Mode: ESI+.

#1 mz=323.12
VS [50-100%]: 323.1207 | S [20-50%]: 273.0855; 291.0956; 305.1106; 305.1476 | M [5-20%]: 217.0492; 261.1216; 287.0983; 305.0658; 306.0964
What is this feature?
Unassigned. Retention time: 2.3 min.

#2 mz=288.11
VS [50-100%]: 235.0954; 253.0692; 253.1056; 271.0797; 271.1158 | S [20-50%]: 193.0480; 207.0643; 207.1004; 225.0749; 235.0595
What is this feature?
Likely calcium adduct ion: CaC11H22NO5+. Estimated probability 0.59. Retention time: 2.3 min.

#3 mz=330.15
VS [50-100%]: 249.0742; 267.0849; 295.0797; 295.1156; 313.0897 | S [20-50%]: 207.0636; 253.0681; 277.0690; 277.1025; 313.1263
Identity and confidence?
No annotation. Retention time: 2.3 min.

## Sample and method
Source given for the study: environmental samples
Mass spectrometer: Q Exactive
Method: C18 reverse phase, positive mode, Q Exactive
Extract: solid phase extraction (PPL), methanol
Material: soil dissolved organic matter
Dataset: Soil DOM
MassIVE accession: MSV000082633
